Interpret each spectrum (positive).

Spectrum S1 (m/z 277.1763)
low (<10%): 85.030; 86.061; 88.049; 127.041; 130.088; 133.051; 149.026; 158.081 [C7H12NO3+]; 173.102 | mid (10-40%): 157.050 | high (>40%): 87.045 [C4H7O2+]; 172.097 [C8H14NO3+]
Assignment: Tentative composition C12H25N2O5+. Elutes at 3.5 min.

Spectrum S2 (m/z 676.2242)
low (<10%): 131.072; 187.118; 414.127 [C14H24NO13+]; 468.132 [C24H22NO9+] | mid (10-40%): 128.109; 140.109; 277.006 [C5H9O13+]; 299.055 [C16H11O6+]; 315.055 [C9H15O12+]; 327.055 [C10H15O12+]; 329.067 [C17H13O7+]; 395.084 [C14H19O13+]; 413.086 [C21H17O9+] | high (>40%): 186.113 [C9H16NO3+]
Assignment: Tentative composition C32H38NO15+. Elutes at 3.5 min.

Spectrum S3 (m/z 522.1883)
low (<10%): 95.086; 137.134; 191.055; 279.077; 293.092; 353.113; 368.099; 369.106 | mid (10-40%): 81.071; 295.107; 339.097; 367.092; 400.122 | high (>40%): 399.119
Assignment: Fragments with one fitting formula: 95.086 C7H11+, 81.071 C6H9+. No confident formula. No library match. Elutes at 3.5 min.

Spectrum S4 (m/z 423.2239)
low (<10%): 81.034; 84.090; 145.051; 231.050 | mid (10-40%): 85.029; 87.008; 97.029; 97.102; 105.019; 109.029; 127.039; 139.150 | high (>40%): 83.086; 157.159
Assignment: Fragments with one fitting formula: 109.029 C6H5O2+, 105.019 C3H5O4+, 97.102 C7H13+, 97.029 C5H5O2+, 87.008 C3H3O3+, 85.029 C4H5O2+, 83.086 C6H11+, 81.034 C5H5O+. Formula candidates: C19H35O10+ 0.42; C20H31N4O6+ 0.08. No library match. Elutes at 3.5 min.

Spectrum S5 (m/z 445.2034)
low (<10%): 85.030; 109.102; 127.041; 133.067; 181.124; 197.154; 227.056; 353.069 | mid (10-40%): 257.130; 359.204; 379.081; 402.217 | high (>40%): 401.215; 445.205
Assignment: Precursor loses CO2 to 401.215, C3H2O3 to 359.204. Fragments with one fitting formula: 109.102 C8H13+. No confident formula. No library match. Elutes at 3.5 min.

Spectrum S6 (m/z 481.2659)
low (<10%): 81.035; 97.029 [C5H5O2+]; 128.044; 271.082 [C12H15O7+] | mid (10-40%): 83.086 [C6H11+]; 99.045 [C5H7O2+]; 109.029 [C6H5O2+]; 157.159 [C10H21O+]; 163.062 [C7H7N4O+]; 187.060 [C8H11O5+] | high (>40%): 85.029 [C4H5O2+]; 103.039 [C4H7O3+]; 127.039 [C6H7O3+]; 145.050 [C6H9O4+]
Assignment: Tentative composition C23H37N4O7+. This spectrum alone may not be enough to confirm it. Elutes at 3.5 min.

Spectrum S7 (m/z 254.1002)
low (<10%): 86.061; 101.061; 109.102; 111.046; 119.087; 121.103; 194.079 [C8H13NNaO3+]; 197.136; 232.930 | mid (10-40%): 173.103; 186.115; 254.100 [C10H17NNaO5+ (precursor)] | high (>40%): 87.045 [C4H7O2+]; 172.097 [C8H14NO3+]
Assignment: Tentatively 2-[acetyl(2-acetyloxyethyl)amino]ethyl acetate, CC(=O)OCCN(CCOC(C)=O)C(C)=O (C10H17NO5, [M+Na]+). Elutes at 3.6 min.
Chance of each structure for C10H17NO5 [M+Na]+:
2-[acetyl(2-acetyloxyethyl)amino]ethyl acetate, CC(=O)OCCN(CCOC(C)=O)C(C)=O: 62%
something else: 38%

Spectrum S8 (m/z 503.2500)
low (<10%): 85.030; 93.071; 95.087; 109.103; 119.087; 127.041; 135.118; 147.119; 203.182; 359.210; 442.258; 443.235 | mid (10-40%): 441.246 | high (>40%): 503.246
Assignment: No confident formula. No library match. Elutes at 3.6 min.

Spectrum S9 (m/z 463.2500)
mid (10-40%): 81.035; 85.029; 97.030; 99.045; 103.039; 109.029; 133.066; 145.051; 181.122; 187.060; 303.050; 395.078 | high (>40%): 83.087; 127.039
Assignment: Fragments with one fitting formula: 109.029 C6H5O2+, 103.039 C4H7O3+, 99.045 C5H7O2+, 85.029 C4H5O2+. No confident formula. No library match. Elutes at 3.6 min.

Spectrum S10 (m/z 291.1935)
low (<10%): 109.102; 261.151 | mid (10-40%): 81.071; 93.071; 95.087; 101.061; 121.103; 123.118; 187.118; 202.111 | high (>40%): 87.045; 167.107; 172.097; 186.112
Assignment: Fragments with one fitting formula: 109.102 C8H13+, 87.045 C4H7O2+. No confident formula. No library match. Elutes at 3.6 min.

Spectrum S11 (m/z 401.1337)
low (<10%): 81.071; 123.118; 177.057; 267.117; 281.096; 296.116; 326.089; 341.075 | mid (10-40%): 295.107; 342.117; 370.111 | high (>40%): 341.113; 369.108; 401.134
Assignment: Precursor loses CH4O to 369.108, C2H4O2 to 341.113. No confident formula. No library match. Elutes at 3.6 min.

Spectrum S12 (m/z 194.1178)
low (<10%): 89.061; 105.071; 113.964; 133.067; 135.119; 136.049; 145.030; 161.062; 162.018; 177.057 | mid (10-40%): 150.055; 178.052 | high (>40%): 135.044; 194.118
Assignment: Ion C11H16NO2+, likely [M+H]+ of C11H15NO2; structure open. Elutes at 3.6 min.

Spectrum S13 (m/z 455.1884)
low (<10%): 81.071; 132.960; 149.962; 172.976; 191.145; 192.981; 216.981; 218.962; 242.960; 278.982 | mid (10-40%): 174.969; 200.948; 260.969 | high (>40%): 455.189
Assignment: The ion is C20H32NaO10+. This ion alone may not settle the call. Elutes at 3.6 min.

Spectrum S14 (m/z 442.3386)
low (<10%): 81.071 [C6H9+]; 107.087 [C8H11+]; 109.029 [C6H5O2+]; 115.077; 118.096; 123.118; 127.040 [C6H7O3+]; 133.103; 175.150; 356.153 | mid (10-40%): 175.135 [C12H17N+•]; 233.174 [C12H25O4+]; 425.318 | high (>40%): 117.091 [C6H13O2+]
Assignment: Tentative composition C21H48NO8+. This scan alone may not settle the call. Elutes at 3.6 min.

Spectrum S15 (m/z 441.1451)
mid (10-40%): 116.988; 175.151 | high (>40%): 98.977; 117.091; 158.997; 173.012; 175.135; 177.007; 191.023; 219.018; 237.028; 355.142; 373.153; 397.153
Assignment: No confident formula. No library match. Elutes at 3.6 min.

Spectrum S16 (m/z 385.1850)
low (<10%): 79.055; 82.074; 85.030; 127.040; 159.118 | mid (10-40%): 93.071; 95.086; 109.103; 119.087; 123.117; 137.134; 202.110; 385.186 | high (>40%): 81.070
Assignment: Fragments with one fitting formula: 127.040 C6H7O3+, 123.117 C9H15+, 95.086 C7H11+, 81.070 C6H9+. No confident formula. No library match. Elutes at 3.6 min.

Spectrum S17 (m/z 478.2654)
low (<10%): 128.043; 307.102 [C12H19O9+] | mid (10-40%): 81.034 [C5H5O+]; 95.086 [C7H11+]; 97.030; 99.045 [C5H7O2+]; 109.029 [C6H5O2+]; 137.133 [C10H17+] | high (>40%): 81.070 [C6H9+]; 85.029 [C4H5O2+]; 103.039 [C4H7O3+]; 127.039 [C6H7O3+]; 145.050 [C6H9O4+]; 163.060 [C6H11O5+]
Assignment: [M+NH4]+ of C22H36O10; a weak lead is C=CC(C)(CCC=C(C)C)OC1OC(COC(=O)CC(C)(O)CC(=O)O)C(O)C(O)C1O or something close to it. Class: Saccharolipids. Elutes at 3.6 min.
Chance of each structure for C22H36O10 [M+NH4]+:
C=CC(C)(CCC=C(C)C)OC1OC(COC(=O)CC(C)(O)CC(=O)O)C(O)C(O)C1O: 37%
CC(C)=CCCC(C)=CCOC1OC(COC(=O)CC(C)(O)CC(=O)O)C(O)C(O)C1O (in silico): 3%
something else: 60%

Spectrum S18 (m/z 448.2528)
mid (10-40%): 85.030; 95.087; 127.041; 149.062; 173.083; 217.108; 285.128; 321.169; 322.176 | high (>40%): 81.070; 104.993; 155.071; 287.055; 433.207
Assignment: Fragments with one fitting formula: 81.070 C6H9+. No confident formula. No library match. Elutes at 3.6 min.

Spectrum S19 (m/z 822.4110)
low (<10%): 82.075; 97.030; 115.113; 138.138; 215.131; 231.054; 284.102 | mid (10-40%): 85.029 [C4H5O2+]; 95.086 [C7H11+]; 105.019 [C3H5O4+]; 127.039 [C6H7O3+]; 145.050 [C6H9O4+] | high (>40%): 81.070 [C6H9+]; 137.133 [C10H17+]
Assignment: Ion C38H64NO18+, likely [M+NH4]+ of C38H60O18; structure open. Elutes at 3.6 min.

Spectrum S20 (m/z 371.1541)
low (<10%): 81.071; 88.077; 96.082; 124.076 [C7H10NO+]; 134.094; 165.113; 166.084; 193.119 | mid (10-40%): 168.102 [C9H14NO2+]; 192.113 [C10H14N3O+] | high (>40%): 133.089; 164.107 [C10H14NO+]; 165.078 [C9H11NO2+•]; 371.153 [C19H23N4O2S+ (precursor)]
Assignment: Tentative composition C19H23N4O2S+. Elutes at 3.7 min.
Chance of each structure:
CCN(CCO)c1ccc(N=Nc2sc3cc(OC)ccc3[n+]2C)cc1 as [M]+: 30%
CCOc1ccc2nc(N=Nc3ccc(N(CC)CCO)cc3)sc2c1 as [M+H]+: 4%
something else: 66%

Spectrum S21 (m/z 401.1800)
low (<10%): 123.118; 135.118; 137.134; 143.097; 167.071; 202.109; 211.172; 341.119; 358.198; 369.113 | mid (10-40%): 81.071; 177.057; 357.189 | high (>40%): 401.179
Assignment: Tentative composition C17H30NaO9+. This scan alone may not settle the call. Elutes at 3.7 min.

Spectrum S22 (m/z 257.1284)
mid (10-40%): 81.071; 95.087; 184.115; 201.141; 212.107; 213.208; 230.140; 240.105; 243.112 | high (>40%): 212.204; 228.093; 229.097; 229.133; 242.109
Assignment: Precursor loses CO to 229.133, C2H4 to 229.097, CH3NO to 212.107. No confident formula. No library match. Elutes at 3.7 min.

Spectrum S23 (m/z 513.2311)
low (<10%): 109.030; 127.040 [C6H7O3+]; 271.047 [C11H11O8+]; 303.092 [C9H19O11+]; 424.247; 427.232 [C20H36NaO8+]; 468.237; 470.254 | mid (10-40%): 145.030; 423.235 [C21H36NaO7+]; 467.225 [C22H36NaO9+]; 469.240 [C22H38NaO9+] | high (>40%): 177.055 [C10H9O3+]; 513.231 [C23H38NaO11+ (precursor)]
Assignment: Ion C23H38NaO11+, likely [M+Na]+ of C23H38O11; structure open. This ion alone may not settle the call. Elutes at 3.7 min.

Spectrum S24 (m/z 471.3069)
mid (10-40%): 81.034 [C5H5O+]; 81.070 [C6H9+]; 85.029 [C4H5O2+]; 95.086 [C7H11+]; 109.029 [C6H5O2+]; 109.103; 179.179 [C13H23+]; 202.107 [C9H16NO4+]; 231.050 [C9H11O7+]; 324.217 [C18H30NO4+]; 371.218 [C18H31N2O6+] | high (>40%): 123.117 [C9H15+]; 127.039 [C6H7O3+]; 471.307 [C24H43N2O7+ (precursor)]
Assignment: Tentative composition C24H43N2O7+. This scan alone may not settle the call. Elutes at 3.7 min.

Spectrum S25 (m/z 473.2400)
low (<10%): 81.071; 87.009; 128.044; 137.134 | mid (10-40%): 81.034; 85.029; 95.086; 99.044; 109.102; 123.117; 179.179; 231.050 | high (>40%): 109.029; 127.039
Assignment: Fragments with one fitting formula: 123.117 C9H15+, 109.102 C8H13+, 109.029 C6H5O2+, 99.044 C5H7O2+, 95.086 C7H11+, 85.029 C4H5O2+, 81.071 C6H9+, 81.034 C5H5O+. No confident formula. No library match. Elutes at 3.7 min.

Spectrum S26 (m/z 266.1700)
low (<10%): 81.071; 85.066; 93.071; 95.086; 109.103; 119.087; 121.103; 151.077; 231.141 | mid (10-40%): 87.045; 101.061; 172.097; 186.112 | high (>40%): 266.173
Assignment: Fragments with one fitting formula: 95.086 C7H11+. No confident formula. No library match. Elutes at 3.8 min.

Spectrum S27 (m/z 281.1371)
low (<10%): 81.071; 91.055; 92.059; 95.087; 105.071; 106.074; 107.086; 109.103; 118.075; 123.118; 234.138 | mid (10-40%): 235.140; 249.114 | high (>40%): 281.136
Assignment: Fragments with one fitting formula: 107.086 C8H11+, 91.055 C7H7+. No confident formula. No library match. Elutes at 3.8 min.

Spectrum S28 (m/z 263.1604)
low (<10%): 95.087; 109.103; 135.082; 162.019; 171.026; 173.015; 219.177 | mid (10-40%): 81.071; 87.045 [C4H7O2+]; 107.087; 123.119; 159.086; 172.099 [C11H12N2+•] | high (>40%): 158.081 [C7H12NO3+]
Assignment: Tentative composition C11H23N2O5+. This scan alone may not settle the call. Elutes at 3.8 min.

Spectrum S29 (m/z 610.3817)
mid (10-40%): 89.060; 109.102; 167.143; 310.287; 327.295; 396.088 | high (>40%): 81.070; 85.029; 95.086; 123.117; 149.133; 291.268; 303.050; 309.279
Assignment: Fragments with one fitting formula: 149.133 C11H17+, 123.117 C9H15+, 109.102 C8H13+, 95.086 C7H11+, 89.060 C4H9O2+, 85.029 C4H5O2+, 81.070 C6H9+. No confident formula. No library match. Elutes at 3.8 min.

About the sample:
Organism or sample type: Zea mays
Mass spectrometer: Q-Exactive
Method: Q-Exactive LC-MS/MS
Health: infected
Dataset: 3D-Maize I
